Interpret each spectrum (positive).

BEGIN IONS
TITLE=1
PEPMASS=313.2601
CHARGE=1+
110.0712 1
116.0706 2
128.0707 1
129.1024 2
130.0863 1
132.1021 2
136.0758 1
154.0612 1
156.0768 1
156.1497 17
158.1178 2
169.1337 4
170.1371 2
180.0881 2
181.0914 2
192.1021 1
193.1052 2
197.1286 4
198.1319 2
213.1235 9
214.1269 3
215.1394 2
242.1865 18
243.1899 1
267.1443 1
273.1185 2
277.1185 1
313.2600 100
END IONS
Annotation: Fragments with one fitting formula: 169.1337 C9H17N2O+, 158.1178 C8H16NO2+, 156.1497 C8H18N3+, 156.0768 C6H10N3O2+, 132.1021 C6H14NO2+, 130.0863 C6H12NO2+, 128.0707 C6H10NO2+, 116.0706 C5H10NO2+, 110.0712 C5H8N3+. Eluted at 44 s.

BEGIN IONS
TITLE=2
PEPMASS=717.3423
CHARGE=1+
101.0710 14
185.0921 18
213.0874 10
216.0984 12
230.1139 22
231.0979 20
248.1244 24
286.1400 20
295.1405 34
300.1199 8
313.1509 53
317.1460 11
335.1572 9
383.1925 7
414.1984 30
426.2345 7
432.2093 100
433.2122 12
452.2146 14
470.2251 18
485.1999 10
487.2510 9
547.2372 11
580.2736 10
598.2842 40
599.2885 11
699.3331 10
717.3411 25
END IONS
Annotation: Losses from the precursor: H2O to 699.3331. Fragments with one fitting formula: 101.0710 C4H9N2O+. Formula candidates: C40H50ClN4O6+, score 0.11. Eluted at 44 s.

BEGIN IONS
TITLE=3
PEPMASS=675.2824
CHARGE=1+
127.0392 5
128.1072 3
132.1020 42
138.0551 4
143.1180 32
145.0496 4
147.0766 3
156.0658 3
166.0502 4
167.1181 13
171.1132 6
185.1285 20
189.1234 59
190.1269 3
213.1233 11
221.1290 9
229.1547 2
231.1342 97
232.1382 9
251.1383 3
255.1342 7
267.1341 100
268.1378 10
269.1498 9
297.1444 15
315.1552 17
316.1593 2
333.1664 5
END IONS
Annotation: Fragments with one fitting formula: 171.1132 C8H15N2O2+, 167.1181 C9H15N2O+, 143.1180 C7H15N2O+, 132.1020 C6H14NO2+, 127.0392 C6H7O3+. Eluted at 47 s.

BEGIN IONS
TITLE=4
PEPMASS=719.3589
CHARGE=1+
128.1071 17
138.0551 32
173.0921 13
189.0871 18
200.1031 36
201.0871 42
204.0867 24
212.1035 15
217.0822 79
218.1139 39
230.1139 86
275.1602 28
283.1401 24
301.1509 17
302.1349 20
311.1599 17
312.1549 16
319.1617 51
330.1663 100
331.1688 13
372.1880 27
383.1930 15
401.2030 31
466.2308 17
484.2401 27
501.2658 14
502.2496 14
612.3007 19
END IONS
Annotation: Fragments with one fitting formula: 173.0921 C7H13N2O3+, 138.0551 C7H8NO2+, 128.1071 C7H14NO+. Eluted at 88 s.

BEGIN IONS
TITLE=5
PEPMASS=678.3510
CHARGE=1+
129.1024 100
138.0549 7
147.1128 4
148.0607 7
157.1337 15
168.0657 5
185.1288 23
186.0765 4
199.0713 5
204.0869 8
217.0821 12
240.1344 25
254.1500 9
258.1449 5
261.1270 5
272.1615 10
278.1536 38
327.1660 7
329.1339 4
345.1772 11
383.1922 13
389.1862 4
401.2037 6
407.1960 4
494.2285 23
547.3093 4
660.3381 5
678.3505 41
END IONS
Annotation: Ion formula probably C32H56NO12S+. The call may need more than this one scan. Eluted at 89 s.

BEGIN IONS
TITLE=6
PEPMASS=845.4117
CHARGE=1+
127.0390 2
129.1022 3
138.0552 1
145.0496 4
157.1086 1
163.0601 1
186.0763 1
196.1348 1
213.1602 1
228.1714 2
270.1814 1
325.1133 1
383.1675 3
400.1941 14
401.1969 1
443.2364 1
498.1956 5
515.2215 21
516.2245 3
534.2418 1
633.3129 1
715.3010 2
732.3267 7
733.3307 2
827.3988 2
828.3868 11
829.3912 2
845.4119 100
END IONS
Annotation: Losses from the precursor: NH3 to 828.3868. Fragments with one fitting formula: 145.0496 C6H9O4+, 138.0552 C7H8NO2+, 127.0390 C6H7O3+. Eluted at 94 s.

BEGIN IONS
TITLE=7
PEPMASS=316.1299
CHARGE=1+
102.0551 5 C4H8NO2+
102.0915 30 C5H12NO+
116.0707 100 C5H10NO2+
120.0808 7
123.1169 6
129.1023 10
130.0500 7 C5H8NO3+
130.0652 22 C9H8N+
130.0864 5 C6H12NO2+
132.0809 8 C9H10N+
132.1020 6
142.0865 5 C7H12NO2+
143.1178 4
148.0605 11 C5H10NO4+
173.1286 76
183.0919 15 C12H11N2+
185.0560 5 C7H9N2O4+
187.0866 5 C11H11N2O+
188.0707 24 C11H10NO2+
201.1234 13
205.0974 14 C11H13N2O2+
215.1394 5
232.0269 7
270.1239 22 C15H16N3O2+
275.1393 7
298.1189 4 C16H16N3O3+
298.2126 4
316.1295 32 C16H18N3O4+ (precursor)
END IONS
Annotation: Ion C16H18N3O4+, likely [M+H]+ of C16H17N3O4; structure open. Likely class: Carboxylic acids and derivatives. (p = 0.77). Eluted at 108 s.

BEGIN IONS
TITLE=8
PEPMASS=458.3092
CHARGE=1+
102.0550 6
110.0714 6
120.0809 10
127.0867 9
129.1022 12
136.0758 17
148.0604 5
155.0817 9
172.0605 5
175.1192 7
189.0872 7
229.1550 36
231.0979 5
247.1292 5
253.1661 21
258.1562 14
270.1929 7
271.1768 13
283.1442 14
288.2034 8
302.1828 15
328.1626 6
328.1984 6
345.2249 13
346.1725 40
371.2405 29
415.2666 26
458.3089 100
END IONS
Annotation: Fragments with one fitting formula: 155.0817 C7H11N2O2+, 136.0758 C8H10NO+, 127.0867 C6H11N2O+, 110.0714 C5H8N3+, 102.0550 C4H8NO2+. Eluted at 110 s.

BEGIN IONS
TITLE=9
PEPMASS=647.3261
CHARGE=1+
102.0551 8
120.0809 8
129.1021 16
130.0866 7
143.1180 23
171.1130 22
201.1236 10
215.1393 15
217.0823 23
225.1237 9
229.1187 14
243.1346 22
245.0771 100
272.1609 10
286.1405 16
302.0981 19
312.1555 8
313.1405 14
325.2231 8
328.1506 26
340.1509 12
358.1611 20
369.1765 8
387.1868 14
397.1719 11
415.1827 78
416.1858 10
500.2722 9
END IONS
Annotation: Fragments with one fitting formula: 171.1130 C8H15N2O2+, 143.1180 C7H15N2O+, 130.0866 C6H12NO2+, 102.0551 C4H8NO2+. Eluted at 143 s.

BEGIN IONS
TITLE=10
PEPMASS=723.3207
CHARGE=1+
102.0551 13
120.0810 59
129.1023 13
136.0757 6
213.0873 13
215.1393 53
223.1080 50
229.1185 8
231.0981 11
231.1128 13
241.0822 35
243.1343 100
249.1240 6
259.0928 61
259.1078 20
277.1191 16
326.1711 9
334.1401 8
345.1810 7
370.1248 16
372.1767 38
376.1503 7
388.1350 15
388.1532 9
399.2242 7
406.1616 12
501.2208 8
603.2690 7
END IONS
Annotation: Fragments with one fitting formula: 136.0757 C8H10NO+, 102.0551 C4H8NO2+. Eluted at 144 s.

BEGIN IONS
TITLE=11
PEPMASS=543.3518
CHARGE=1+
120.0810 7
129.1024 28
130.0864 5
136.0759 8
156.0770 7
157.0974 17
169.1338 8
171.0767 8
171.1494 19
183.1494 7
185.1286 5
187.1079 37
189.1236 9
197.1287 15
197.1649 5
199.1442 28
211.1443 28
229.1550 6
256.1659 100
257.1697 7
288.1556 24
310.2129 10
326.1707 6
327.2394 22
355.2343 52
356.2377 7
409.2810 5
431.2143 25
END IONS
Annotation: Fragments with one fitting formula: 171.1494 C9H19N2O+, 171.0767 C7H11N2O3+, 169.1338 C9H17N2O+, 157.0974 C7H13N2O2+, 156.0770 C6H10N3O2+, 136.0759 C8H10NO+, 130.0864 C6H12NO2+. Eluted at 149 s.

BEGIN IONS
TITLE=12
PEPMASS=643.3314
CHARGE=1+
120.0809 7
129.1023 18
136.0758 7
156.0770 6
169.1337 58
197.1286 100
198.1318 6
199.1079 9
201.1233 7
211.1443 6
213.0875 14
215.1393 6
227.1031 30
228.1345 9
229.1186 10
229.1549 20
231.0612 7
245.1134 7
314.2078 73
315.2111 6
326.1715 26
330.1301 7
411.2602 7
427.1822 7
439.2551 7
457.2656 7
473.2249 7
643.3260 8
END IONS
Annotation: Fragments with one fitting formula: 169.1337 C9H17N2O+, 156.0770 C6H10N3O2+, 136.0758 C8H10NO+. Eluted at 156 s.

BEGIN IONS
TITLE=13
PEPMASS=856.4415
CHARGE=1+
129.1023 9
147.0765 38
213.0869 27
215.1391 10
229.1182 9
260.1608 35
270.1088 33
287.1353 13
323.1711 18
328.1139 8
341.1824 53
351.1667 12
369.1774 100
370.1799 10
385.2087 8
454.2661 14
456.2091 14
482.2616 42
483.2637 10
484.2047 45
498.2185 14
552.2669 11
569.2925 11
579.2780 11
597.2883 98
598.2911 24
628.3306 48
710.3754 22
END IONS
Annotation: Fragments with one fitting formula: 147.0765 C5H11N2O3+. Eluted at 161 s.

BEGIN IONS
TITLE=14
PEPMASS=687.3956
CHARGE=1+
129.1025 7
148.0604 7 C5H10NO4+
171.1129 6 C8H15N2O2+
171.1494 13 C9H19N2O+
185.1648 11 C10H21N2O+
197.1285 5 C10H17N2O2+
199.1442 24 C10H19N2O2+
201.1235 22 C9H17N2O3+
213.0870 20 C9H13N2O4+
213.1599 16 C11H21N2O2+
228.1346 7 C10H18N3O3+
229.1185 92 C10H17N2O4+
231.0978 6 C9H15N2O5+
243.1344 8 C11H19N2O4+
247.1291 21 C10H19N2O5+
312.2291 6 C16H30N3O3+
314.2076 5 C15H28N3O4+
324.1916 7 C16H26N3O4+
328.1140 6 C13H18N3O7+
328.1869 15 C15H26N3O5+
342.2027 100 C16H28N3O5+
343.1614 8
343.2067 10
344.1819 23 C15H26N3O6+
413.2764 18
427.2556 12
441.2712 32
459.2456 6 C20H35N4O8+
END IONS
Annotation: Ion C31H55N6O11+, likely [M+H]+ of C31H54N6O11; structure open. (p = 0.90). Eluted at 163 s.

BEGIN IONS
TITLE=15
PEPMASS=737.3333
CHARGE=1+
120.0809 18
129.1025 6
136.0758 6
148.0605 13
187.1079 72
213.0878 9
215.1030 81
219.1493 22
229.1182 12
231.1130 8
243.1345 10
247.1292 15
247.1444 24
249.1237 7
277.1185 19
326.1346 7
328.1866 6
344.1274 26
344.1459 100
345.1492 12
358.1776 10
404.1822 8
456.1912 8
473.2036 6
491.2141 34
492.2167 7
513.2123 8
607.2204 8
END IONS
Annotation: Fragments with one fitting formula: 136.0758 C8H10NO+. Eluted at 166 s.

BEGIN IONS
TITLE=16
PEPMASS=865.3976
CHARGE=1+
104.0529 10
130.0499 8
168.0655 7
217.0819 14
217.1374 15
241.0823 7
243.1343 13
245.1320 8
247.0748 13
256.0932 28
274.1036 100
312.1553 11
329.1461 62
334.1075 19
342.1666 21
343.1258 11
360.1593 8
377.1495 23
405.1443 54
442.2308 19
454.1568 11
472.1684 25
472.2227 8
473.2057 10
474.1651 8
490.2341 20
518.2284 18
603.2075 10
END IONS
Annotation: Fragments with one fitting formula: 168.0655 C8H10NO3+, 130.0499 C5H8NO3+. Eluted at 194 s.

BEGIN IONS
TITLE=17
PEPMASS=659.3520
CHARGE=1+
130.0499 7 C5H8NO3+
130.0651 5 C9H8N+
136.0759 4 C8H10NO+
143.1182 10 C7H15N2O+
159.0918 34 C10H11N2+
170.0602 4 C11H8NO+
171.1129 11 C8H15N2O2+
189.1234 12 C8H17N2O3+
214.0977 7 C12H12N3O+
229.1186 6 C10H17N2O4+
284.1031 34 C15H14N3O3+
285.1560 9 C12H21N4O4+
288.1911 4 C13H26N3O4+
301.1298 76 C15H17N4O3+
302.1326 7
310.1186 6 C17H16N3O3+
327.1448 7
338.1141 14
354.1546 4
355.1404 20
372.1671 100
373.1706 12
409.1877 7
426.2136 15
443.2405 9
444.2431 4
454.2081 4 C23H28N5O5+
471.2338 5 C23H31N6O5+
END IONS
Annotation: Ion C31H47N8O8+, likely [M+H]+ of C31H46N8O8; structure open. (p = 0.70). Eluted at 197 s.

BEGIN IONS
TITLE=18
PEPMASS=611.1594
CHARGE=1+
120.0808 2
124.0369 3
181.0585 41 C6H10N2NaO3+
216.0270 2
282.1064 11 C10H17N3NaO5+
317.0748 100 C13H14N2NaO6+
318.0780 9
332.1270 3
339.1278 16
400.1111 3
418.1227 13 C17H21N3NaO8+
475.1440 73 C19H24N4NaO9+
476.1469 10
611.1603 22 C26H28N4NaO12+ (precursor)
END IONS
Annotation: Ion formula probably C26H28N4NaO12+. Another ion of the same compound would help confirm this. (p = 0.77). Eluted at 200 s.

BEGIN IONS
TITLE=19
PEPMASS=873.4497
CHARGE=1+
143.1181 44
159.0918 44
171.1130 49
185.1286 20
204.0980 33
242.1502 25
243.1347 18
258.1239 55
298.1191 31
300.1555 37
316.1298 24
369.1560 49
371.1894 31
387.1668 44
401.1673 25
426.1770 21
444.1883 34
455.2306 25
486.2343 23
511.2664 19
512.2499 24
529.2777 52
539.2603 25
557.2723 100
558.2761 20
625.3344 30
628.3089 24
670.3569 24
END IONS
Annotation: Fragments with one fitting formula: 171.1130 C8H15N2O2+, 159.0918 C10H11N2+, 143.1181 C7H15N2O+. Eluted at 203 s.

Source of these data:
Organism or sample type: Roseateles sp. YR242
Acquired on: Q Exactive
Preparation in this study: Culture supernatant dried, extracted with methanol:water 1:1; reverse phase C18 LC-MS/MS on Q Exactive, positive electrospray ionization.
Medium: R2A
Extract: methanol-water (1:1)
Material: culture supernatant
Method: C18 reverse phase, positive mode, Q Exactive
Strain: Roseateles sp. YR242
Dataset: Populus trees 153 microbial isolates
Keywords: Populus tree, Plant-microbiome
Repository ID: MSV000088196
